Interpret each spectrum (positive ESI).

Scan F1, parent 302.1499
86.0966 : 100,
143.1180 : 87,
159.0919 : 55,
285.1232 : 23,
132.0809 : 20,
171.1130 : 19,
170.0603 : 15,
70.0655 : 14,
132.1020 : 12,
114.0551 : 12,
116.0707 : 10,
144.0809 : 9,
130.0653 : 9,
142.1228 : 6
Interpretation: [M+H]+ of C16H19N3O3; probably trp-pro, NC(Cc1c[nH]c2ccccc12)C(=O)N1CCCC1C(=O)O or a near isomer. It comes off at 8.1 min.
Annotated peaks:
  285.1232 C16H17N2O3+ loss of NH3
  171.1130 C8H15N2O2+
  170.0603 C11H8NO+
  159.0919 C10H11N2+
  144.0809 C10H10N+
  143.1180 C7H15N2O+
  142.1228 C8H16NO+
  132.1020 C6H14NO2+
  132.0809 C9H10N+
  130.0653 C9H8N+
  116.0707 C5H10NO2+
  114.0551 C5H8NO2+
  86.0966 C5H12N+
  70.0655 C4H8N+
Candidates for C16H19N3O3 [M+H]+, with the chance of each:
  trp-pro, NC(Cc1c[nH]c2ccccc12)C(=O)N1CCCC1C(=O)O 77%
  other 23%

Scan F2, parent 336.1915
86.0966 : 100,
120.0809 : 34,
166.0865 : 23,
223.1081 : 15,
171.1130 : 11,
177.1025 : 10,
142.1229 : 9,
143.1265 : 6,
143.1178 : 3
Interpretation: [M+H]+ of C17H25N3O4; a weak lead is Ile-Gly-Phe, CCC(C)C(N)C(=O)NCC(=O)NC(Cc1ccccc1)C(=O)O or something close to it. Class: Polypeptides. It comes off at 8.1 min.
Annotated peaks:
  223.1081 C11H15N2O3+
  177.1025 C10H13N2O+
  171.1130 C8H15N2O2+
  166.0865 C9H12NO2+
  142.1229 C8H16NO+
  120.0809 C8H10N+
  86.0966 C5H12N+
Candidates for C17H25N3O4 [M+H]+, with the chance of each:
  Ile-Gly-Phe, CCC(C)C(N)C(=O)NCC(=O)NC(Cc1ccccc1)C(=O)O 60%
  Leu-Gly-Phe, CC(C)CC(N)C(=O)NCC(=O)NC(Cc1ccccc1)C(=O)O 15%
  other 25%

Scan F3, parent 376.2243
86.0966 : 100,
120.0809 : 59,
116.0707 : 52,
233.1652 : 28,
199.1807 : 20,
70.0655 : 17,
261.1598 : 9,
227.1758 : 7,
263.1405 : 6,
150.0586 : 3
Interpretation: [M+H]+ of C20H29N3O4; a weak lead is Leu-Phe-Pro, CC(C)CC(N)C(=O)NC(Cc1ccccc1)C(=O)N1CCCC1C(=O)O or something close to it. It comes off at 8.1 min.
Annotated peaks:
  263.1405 C14H19N2O3+
  261.1598 C15H21N2O2+
  233.1652 C14H21N2O+
  227.1758 C12H23N2O2+
  199.1807 C11H23N2O+
  120.0809 C8H10N+
  116.0707 C5H10NO2+
  86.0966 C5H12N+
  70.0655 C4H8N+
Candidates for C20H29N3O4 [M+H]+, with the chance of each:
  Leu-Phe-Pro, CC(C)CC(N)C(=O)NC(Cc1ccccc1)C(=O)N1CCCC1C(=O)O 25%
  Ile-Phe-Pro, CCC(C)C(N)C(=O)NC(Cc1ccccc1)C(=O)N1CCCC1C(=O)O 9%
  Phe-Leu-Pro, CC(C)CC(NC(=O)C(N)Cc1ccccc1)C(=O)N1CCCC1C(=O)O 4%
  Phe-Ile-Pro, CCC(C)C(NC(=O)C(N)Cc1ccccc1)C(=O)N1CCCC1C(=O)O 4%
  other 58%

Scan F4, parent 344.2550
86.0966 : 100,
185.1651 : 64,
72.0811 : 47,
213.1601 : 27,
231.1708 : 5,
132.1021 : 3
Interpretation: [M+H]+ of C17H33N3O4; a weak lead is Val-Leu-Ile, CCC(C)C(NC(=O)C(CC(C)C)NC(=O)C(N)C(C)C)C(=O)O or something close to it. It comes off at 8.2 min.
Annotated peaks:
  231.1708 C11H23N2O3+
  213.1601 C11H21N2O2+
  185.1651 C10H21N2O+
  86.0966 C5H12N+
  72.0811 C4H10N+
Candidates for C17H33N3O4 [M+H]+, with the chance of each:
  Val-Ile-Ile, CCC(C)C(NC(=O)C(NC(=O)C(N)C(C)C)C(C)CC)C(=O)O 6%
  Val-Ile-Leu, CCC(C)C(NC(=O)C(N)C(C)C)C(=O)NC(CC(C)C)C(=O)O 4%
  Val-Leu-Ile, CCC(C)C(NC(=O)C(CC(C)C)NC(=O)C(N)C(C)C)C(=O)O 3%
  other 87%

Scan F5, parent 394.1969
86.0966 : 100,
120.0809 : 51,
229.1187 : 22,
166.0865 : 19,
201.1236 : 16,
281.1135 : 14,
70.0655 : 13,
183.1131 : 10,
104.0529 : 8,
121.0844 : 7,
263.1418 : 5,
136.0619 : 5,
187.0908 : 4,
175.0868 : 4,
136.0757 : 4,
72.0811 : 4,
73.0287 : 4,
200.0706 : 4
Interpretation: Ion C19H28N3O6+, likely [M+H]+ of C19H27N3O6; structure open. It comes off at 8.2 min.
Annotated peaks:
  281.1135 C13H17N2O5+
  229.1187 C10H17N2O4+
  201.1236 C9H17N2O3+
  183.1131 C9H15N2O2+
  175.0868 C10H11N2O+
  166.0865 C9H12NO2+
  136.0757 C8H10NO+
  120.0809 C8H10N+
  86.0966 C5H12N+
  70.0655 C4H8N+
Candidates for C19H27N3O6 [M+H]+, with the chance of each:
  Ile-Asp-Phe, CCC(C)C(N)C(=O)NC(CC(=O)O)C(=O)NC(Cc1ccccc1)C(=O)O 30%
  Leu-Asp-Phe, CC(C)CC(N)C(=O)NC(CC(=O)O)C(=O)NC(Cc1ccccc1)C(=O)O 12%
  other 58%

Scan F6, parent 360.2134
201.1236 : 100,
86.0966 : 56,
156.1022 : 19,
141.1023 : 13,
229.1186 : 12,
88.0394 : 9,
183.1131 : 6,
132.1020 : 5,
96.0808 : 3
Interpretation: [M+H]+ of C16H29N3O6; a weak lead is Asp-Leu-Ile, CCC(C)C(NC(=O)C(CC(C)C)NC(=O)C(N)CC(=O)O)C(=O)O or something close to it. Class: Polypeptides. It comes off at 8.2 min.
Annotated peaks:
  229.1186 C10H17N2O4+
  201.1236 C9H17N2O3+
  183.1131 C9H15N2O2+
  156.1022 C8H14NO2+
  141.1023 C7H13N2O+
  132.1020 C6H14NO2+
  88.0394 C3H6NO2+
  86.0966 C5H12N+
Candidates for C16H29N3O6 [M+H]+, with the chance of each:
  Asp-Ile-Ile, CCC(C)C(NC(=O)C(NC(=O)C(N)CC(=O)O)C(C)CC)C(=O)O 11%
  Asp-Leu-Ile, CCC(C)C(NC(=O)C(CC(C)C)NC(=O)C(N)CC(=O)O)C(=O)O 8%
  Asp-Leu-Leu, CC(C)CC(NC(=O)C(CC(C)C)NC(=O)C(N)CC(=O)O)C(=O)O 7%
  Asp-Ile-Leu, CCC(C)C(NC(=O)C(N)CC(=O)O)C(=O)NC(CC(C)C)C(=O)O 7%
  other 67%

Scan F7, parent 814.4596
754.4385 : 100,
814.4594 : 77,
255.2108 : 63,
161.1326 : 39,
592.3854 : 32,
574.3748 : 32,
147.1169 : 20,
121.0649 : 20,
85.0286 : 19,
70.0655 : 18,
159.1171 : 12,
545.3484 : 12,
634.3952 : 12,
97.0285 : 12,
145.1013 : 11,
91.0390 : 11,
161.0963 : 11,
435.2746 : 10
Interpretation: Ion C41H68NO15+, likely [M+H]+ of C41H67NO15; structure open. It comes off at 8.2 min.
Annotated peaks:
  814.4594 C41H68NO15+ precursor
  754.4385 C39H64NO13+ loss of C2H4O2
  634.3952 C35H56NO9+
  592.3854 C33H54NO8+
  574.3748 C33H52NO7+
  545.3484 C32H49O7+
  435.2746 C25H39O6+
  255.2108 C19H27+
  161.1326 C12H17+
  161.0963 C11H13O+
  159.1171 C12H15+
  147.1169 C11H15+
  145.1013 C11H13+
  121.0649 C8H9O+
  97.0285 C5H5O2+
  91.0390 C3H7O3+
  85.0286 C4H5O2+
  70.0655 C4H8N+

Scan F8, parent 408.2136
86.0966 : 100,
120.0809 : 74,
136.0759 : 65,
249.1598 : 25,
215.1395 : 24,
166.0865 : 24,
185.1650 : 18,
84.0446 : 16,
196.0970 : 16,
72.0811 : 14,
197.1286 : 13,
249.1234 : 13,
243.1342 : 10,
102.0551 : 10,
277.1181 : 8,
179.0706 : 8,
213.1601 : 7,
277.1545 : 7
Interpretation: Ion C20H30N3O6+, likely [M+H]+ of C20H29N3O6; structure open. Class: Polypeptides. It comes off at 8.2 min.
Annotated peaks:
  277.1545 C15H21N2O3+
  277.1181 C14H17N2O4+
  249.1598 C14H21N2O2+
  249.1234 C13H17N2O3+
  243.1342 C11H19N2O4+
  215.1395 C10H19N2O3+
  213.1601 C11H21N2O2+
  197.1286 C10H17N2O2+
  196.0970 C10H14NO3+
  185.1650 C10H21N2O+
  179.0706 C10H11O3+
  166.0865 C9H12NO2+
  136.0759 C8H10NO+
  120.0809 C8H10N+
  102.0551 C4H8NO2+
  86.0966 C5H12N+
  84.0446 C4H6NO+
  72.0811 C4H10N+
Candidates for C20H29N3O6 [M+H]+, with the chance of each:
  Glu-Leu-Phe, CC(C)CC(NC(=O)C(N)CCC(=O)O)C(=O)NC(Cc1ccccc1)C(=O)O 8%
  Glu-Ile-Phe, CCC(C)C(NC(=O)C(N)CCC(=O)O)C(=O)NC(Cc1ccccc1)C(=O)O 3%
  other 89%

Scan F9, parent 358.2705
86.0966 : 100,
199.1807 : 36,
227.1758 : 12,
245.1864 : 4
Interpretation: Ion C18H36N3O4+, likely [M+H]+ of C18H35N3O4; structure open. It comes off at 8.2 min.
Annotated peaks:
  227.1758 C12H23N2O2+
  199.1807 C11H23N2O+
  86.0966 C5H12N+
Candidates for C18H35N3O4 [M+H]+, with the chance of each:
  Leu-leu-leu, CC(C)CC(N)C(=O)NC(CC(C)C)C(=O)NC(CC(C)C)C(=O)O 15%
  Ile-Ile-Ile, CCC(C)C(N)C(=O)NC(C(=O)NC(C(=O)O)C(C)CC)C(C)CC 4%
  other 81%

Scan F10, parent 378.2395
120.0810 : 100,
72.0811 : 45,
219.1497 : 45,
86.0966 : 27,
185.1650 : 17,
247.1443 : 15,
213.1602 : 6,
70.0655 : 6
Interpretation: [M+H]+ of C20H31N3O4; a weak lead is Phe-Leu-Val, CC(C)CC(NC(=O)C(N)Cc1ccccc1)C(=O)NC(C(=O)O)C(C)C or something close to it. It comes off at 8.3 min.
Annotated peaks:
  247.1443 C14H19N2O2+
  219.1497 C13H19N2O+
  213.1602 C11H21N2O2+
  185.1650 C10H21N2O+
  120.0810 C8H10N+
  86.0966 C5H12N+
  72.0811 C4H10N+
  70.0655 C4H8N+

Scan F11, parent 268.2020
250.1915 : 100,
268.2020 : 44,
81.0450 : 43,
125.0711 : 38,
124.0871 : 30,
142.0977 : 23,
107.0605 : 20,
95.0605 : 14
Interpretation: Tentatively CCCCCCCC(=O)NC(CO)Cc1cnc[nH]1 (C14H25N3O2, [M+H]+). It comes off at 8.3 min.
Annotated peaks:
  268.2020 C14H26N3O2+ precursor
  250.1915 C14H24N3O+ loss of H2O
  142.0977 C6H12N3O+
  125.0711 C6H9N2O+
  124.0871 C6H10N3+
  107.0605 C6H7N2+
  95.0605 C5H7N2+
  81.0450 C4H5N2+
Candidates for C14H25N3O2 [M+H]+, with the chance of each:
  CCCCCCCC(=O)NC(CO)Cc1cnc[nH]1 64%
  other 36%

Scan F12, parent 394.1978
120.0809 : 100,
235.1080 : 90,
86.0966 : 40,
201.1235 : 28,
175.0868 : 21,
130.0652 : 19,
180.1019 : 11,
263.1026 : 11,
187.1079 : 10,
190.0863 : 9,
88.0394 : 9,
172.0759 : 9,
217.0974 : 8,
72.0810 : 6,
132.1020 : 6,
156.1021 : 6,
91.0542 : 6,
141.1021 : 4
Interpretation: Ion C19H28N3O6+, likely [M+H]+ of C19H27N3O6; structure open. It comes off at 8.4 min.
Annotated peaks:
  263.1026 C13H15N2O4+
  235.1080 C12H15N2O3+
  217.0974 C12H13N2O2+
  201.1235 C9H17N2O3+
  190.0863 C11H12NO2+
  187.1079 C8H15N2O3+
  180.1019 C10H14NO2+
  175.0868 C10H11N2O+
  172.0759 C11H10NO+
  156.1021 C8H14NO2+
  141.1021 C7H13N2O+
  132.1020 C6H14NO2+
  130.0652 C9H8N+
  120.0809 C8H10N+
  91.0542 C7H7+
  88.0394 C3H6NO2+
  86.0966 C5H12N+
  72.0810 C4H10N+
Candidates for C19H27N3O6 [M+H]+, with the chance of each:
  Asp-Phe-Leu, CC(C)CC(NC(=O)C(Cc1ccccc1)NC(=O)C(N)CC(=O)O)C(=O)O 30%
  Asp-Phe-Ile, CCC(C)C(NC(=O)C(Cc1ccccc1)NC(=O)C(N)CC(=O)O)C(=O)O 18%
  other 52%

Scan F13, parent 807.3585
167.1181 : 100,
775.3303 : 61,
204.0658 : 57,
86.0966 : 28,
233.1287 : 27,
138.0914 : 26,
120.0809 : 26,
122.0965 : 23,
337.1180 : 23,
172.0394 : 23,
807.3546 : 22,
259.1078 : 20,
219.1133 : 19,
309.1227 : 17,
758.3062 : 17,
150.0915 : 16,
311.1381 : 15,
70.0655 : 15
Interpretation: Precursor loses CH4O to 775.3303. By mass alone: 167.1181 C9H15N2O+, 150.0915 C9H12NO+, 138.0914 C8H12NO+, 122.0965 C8H12N+, 120.0809 C8H10N+, 86.0966 C5H12N+, 70.0655 C4H8N+. No formula scored well. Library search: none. It comes off at 8.4 min.

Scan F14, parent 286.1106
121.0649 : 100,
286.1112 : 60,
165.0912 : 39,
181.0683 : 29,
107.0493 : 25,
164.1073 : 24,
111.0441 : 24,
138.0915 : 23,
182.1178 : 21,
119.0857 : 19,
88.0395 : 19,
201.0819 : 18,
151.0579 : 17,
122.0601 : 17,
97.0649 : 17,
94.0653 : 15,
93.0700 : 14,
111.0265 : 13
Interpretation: Composition C13H20NO4S+; not identified further. A better scan would help confirm this. It comes off at 8.4 min.
Annotated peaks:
  286.1112 C13H20NO4S+ precursor
  182.1178 C10H16NO2+
  181.0683 C10H13OS+
  165.0912 C10H13O2+
  164.1073 C10H14NO+
  151.0579 C9H11S+
  138.0915 C8H12NO+
  122.0601 C7H8NO+
  121.0649 C8H9O+
  119.0857 C9H11+
  111.0441 C6H7O2+
  111.0265 C6H7S+
  107.0493 C7H7O+
  97.0649 C6H9O+
  94.0653 C6H8N+
  93.0700 C7H9+
  88.0395 C3H6NO2+

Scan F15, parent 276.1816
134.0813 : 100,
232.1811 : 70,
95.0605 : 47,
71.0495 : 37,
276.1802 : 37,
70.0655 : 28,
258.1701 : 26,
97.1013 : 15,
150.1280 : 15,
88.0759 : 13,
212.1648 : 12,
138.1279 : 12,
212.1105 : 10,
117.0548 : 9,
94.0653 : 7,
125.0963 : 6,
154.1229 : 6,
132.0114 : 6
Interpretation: Ion C13H26NO5+, likely [M+H]+ of C13H25NO5; structure open. It comes off at 8.6 min.
Annotated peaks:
  276.1802 C13H26NO5+ precursor
  258.1701 C13H24NO4+ loss of H2O
  212.1648 C12H22NO2+ loss of CH2O2 + H2O
  154.1229 C9H16NO+
  150.1280 C10H16N+
  138.1279 C9H16N+
  134.0813 C5H12NO3+
  125.0963 C8H13O+
  117.0548 C5H9O3+
  97.1013 C7H13+
  94.0653 C6H8N+
  88.0759 C4H10NO+
  71.0495 C4H7O+
  70.0655 C4H8N+

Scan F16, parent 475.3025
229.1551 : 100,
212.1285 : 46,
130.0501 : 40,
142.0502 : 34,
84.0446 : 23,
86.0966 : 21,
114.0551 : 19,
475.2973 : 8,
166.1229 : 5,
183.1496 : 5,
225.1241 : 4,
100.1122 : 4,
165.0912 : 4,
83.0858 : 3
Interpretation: By mass alone: 166.1229 C10H16NO+, 142.0502 C6H8NO3+, 130.0501 C5H8NO3+, 114.0551 C5H8NO2+, 86.0966 C5H12N+, 84.0446 C4H6NO+. No formula scored well. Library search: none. It comes off at 8.9 min.

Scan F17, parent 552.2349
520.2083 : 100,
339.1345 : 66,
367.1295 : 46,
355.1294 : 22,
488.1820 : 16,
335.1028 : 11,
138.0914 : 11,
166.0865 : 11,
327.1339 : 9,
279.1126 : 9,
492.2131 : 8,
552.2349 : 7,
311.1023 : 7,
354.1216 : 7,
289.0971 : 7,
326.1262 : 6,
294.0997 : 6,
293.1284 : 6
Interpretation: Ion C29H34N3O8+, likely [M+H]+ of C29H33N3O8; structure open. It comes off at 8.9 min.
Annotated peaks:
  552.2349 C29H34N3O8+ precursor
  520.2083 C28H30N3O7+ loss of CH4O
  492.2131 C27H30N3O6+ loss of C2H4O2
  488.1820 C27H26N3O6+ loss of C2H8O2
  367.1295 C20H19N2O5+
  355.1294 C19H19N2O5+
  339.1345 C19H19N2O4+
  335.1028 C19H15N2O4+
  327.1339 C18H19N2O4+
  311.1023 C17H15N2O4+
  293.1284 C18H17N2O2+
  289.0971 C18H13N2O2+
  279.1126 C17H15N2O2+
  166.0865 C9H12NO2+
  138.0914 C8H12NO+

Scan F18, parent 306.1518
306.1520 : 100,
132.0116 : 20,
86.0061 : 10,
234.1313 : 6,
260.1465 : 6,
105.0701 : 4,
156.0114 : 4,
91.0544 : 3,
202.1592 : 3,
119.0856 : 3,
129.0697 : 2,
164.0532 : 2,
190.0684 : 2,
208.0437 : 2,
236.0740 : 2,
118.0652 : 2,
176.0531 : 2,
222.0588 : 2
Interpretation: Tentative composition C17H24NO2S+. Another ion of the same compound would help confirm this. It comes off at 9.0 min.
Annotated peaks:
  306.1520 C17H24NO2S+ precursor
  260.1465 C16H22NS+ loss of CH2O2
  236.0740 C12H14NO2S+ loss of C5H10
  234.1313 C14H20NS+ loss of C3H4O2
  222.0588 C11H12NO2S+ loss of C6H12
  208.0437 C10H10NO2S+ loss of C7H14
  202.1592 C14H20N+
  190.0684 C11H12NS+
  176.0531 C10H10NS+
  164.0532 C9H10NS+
  156.0114 C6H6NO2S+
  132.0116 C4H6NO2S+
  129.0697 C10H9+
  119.0856 C9H11+
  118.0652 C8H8N+
  105.0701 C8H9+
  91.0544 C7H7+
  86.0061 C3H4NS+

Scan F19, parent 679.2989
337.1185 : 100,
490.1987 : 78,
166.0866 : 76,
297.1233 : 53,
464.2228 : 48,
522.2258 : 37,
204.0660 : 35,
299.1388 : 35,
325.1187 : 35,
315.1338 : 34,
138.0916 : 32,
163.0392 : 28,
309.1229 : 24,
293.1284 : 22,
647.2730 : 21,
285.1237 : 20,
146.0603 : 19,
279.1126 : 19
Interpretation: Tentatively Hv-NCC-1, COC(=O)C1C(=O)c2c([nH]c(Cc3[nH]c(C=O)c(C)c3CCO)c2C)C1c1[nH]c(CC2NC(=O)C(C(O)CO)=C2C)c(C)c1CCC(=O)O (C35H42N4O10, [M+H]+). It comes off at 9.1 min.
Annotated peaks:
  647.2730 C34H39N4O9+ loss of CH4O
  490.1987 C27H28N3O6+
  337.1185 C19H17N2O4+
  325.1187 C18H17N2O4+
  315.1338 C17H19N2O4+
  309.1229 C18H17N2O3+
  299.1388 C17H19N2O3+
  297.1233 C17H17N2O3+
  293.1284 C18H17N2O2+
  285.1237 C16H17N2O3+
  279.1126 C17H15N2O2+
  204.0660 C11H10NO3+
  166.0866 C9H12NO2+
  163.0392 C9H7O3+
  146.0603 C9H8NO+
  138.0916 C8H12NO+
Candidates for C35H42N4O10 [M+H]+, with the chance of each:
  Hv-NCC-1, COC(=O)C1C(=O)c2c([nH]c(Cc3[nH]c(C=O)c(C)c3CCO)c2C)C1c1[nH]c(CC2NC(=O)C(C(O)CO)=C2C)c(C)c1CCC(=O)O 58%
  other 42%

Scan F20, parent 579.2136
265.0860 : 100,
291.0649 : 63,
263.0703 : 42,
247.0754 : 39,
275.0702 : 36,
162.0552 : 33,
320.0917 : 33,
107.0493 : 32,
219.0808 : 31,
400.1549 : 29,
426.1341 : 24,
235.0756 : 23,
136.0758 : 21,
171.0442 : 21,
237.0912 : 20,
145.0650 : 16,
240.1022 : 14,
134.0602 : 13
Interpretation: Ranked ion formulas (unconfirmed): C34H31N2O7+ (score 0.53, explains 100%). Top candidate: [M+H]+ of C34H30N2O7. If C34H31N2O7+: assigned ions: 426.1341 C26H20NO5+, 400.1549 C25H22NO4+, 320.0917 C19H14NO4+, 291.0649 C18H11O4+, 275.0702 C18H11O3+, 265.0860 C17H13O3+, 263.0703 C17H11O3+, 247.0754 C17H11O2+, 240.1022 C15H14NO2+, 237.0912 C16H13O2+, 235.0756 C16H11O2+, 219.0808 C16H11O+, 171.0442 C11H7O2+, 162.0552 C9H8NO2+, 145.0650 C10H9O+, 136.0758 C8H10NO+, 134.0602 C8H8NO+, 107.0493 C7H7O+. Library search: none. It comes off at 9.1 min.

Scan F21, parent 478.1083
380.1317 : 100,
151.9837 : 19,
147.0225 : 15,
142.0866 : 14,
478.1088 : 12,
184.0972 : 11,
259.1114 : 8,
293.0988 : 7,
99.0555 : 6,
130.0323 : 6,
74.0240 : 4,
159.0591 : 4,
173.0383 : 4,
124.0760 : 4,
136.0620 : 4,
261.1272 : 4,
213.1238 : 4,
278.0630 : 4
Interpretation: Precursor loses H3PO4 to 380.1317. By mass alone: 142.0866 C7H12NO2+, 99.0555 C4H7N2O+. No formula scored well. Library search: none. It comes off at 9.2 min.

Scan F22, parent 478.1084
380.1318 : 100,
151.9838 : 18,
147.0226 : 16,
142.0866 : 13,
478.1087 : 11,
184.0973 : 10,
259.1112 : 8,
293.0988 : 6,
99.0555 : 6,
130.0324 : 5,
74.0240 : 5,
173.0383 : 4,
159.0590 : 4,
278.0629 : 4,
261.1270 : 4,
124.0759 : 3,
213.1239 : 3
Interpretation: Precursor loses H3PO4 to 380.1318. By mass alone: 142.0866 C7H12NO2+, 99.0555 C4H7N2O+. No formula scored well. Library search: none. It comes off at 9.4 min.

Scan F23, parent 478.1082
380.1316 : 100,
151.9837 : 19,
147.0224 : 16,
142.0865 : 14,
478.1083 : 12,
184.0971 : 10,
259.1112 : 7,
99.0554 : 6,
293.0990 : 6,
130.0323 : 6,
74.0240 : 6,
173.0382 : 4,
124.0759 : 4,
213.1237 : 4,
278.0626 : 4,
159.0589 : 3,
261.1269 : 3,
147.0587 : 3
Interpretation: Precursor loses H3PO4 to 380.1316. By mass alone: 142.0865 C7H12NO2+, 99.0554 C4H7N2O+, 74.0240 C2H4NO2+. No formula scored well. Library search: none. It comes off at 9.5 min.

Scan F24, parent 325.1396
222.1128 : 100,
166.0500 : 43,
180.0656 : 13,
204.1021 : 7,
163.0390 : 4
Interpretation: Ion C15H21N2O6+, likely [M+H]+ of C15H20N2O6; structure open. It comes off at 9.7 min.
Annotated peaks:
  222.1128 C12H16NO3+
  204.1021 C12H14NO2+
  180.0656 C9H10NO3+
  166.0500 C8H8NO3+

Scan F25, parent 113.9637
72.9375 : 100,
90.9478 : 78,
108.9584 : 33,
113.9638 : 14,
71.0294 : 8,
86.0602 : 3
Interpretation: Likely iron adduct ion: FeC2H4NO+. It comes off at 9.7 min.

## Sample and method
Source: Solanum lycopersicum
Mass spectrometer: Q Exactive
Preparation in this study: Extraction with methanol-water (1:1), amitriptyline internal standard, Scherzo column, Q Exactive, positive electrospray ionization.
Material: Mesocarp
Extract: methanol-water (1:1)
Method: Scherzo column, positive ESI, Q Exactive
Data set: Tomato Endophyte Positive Mode
Repository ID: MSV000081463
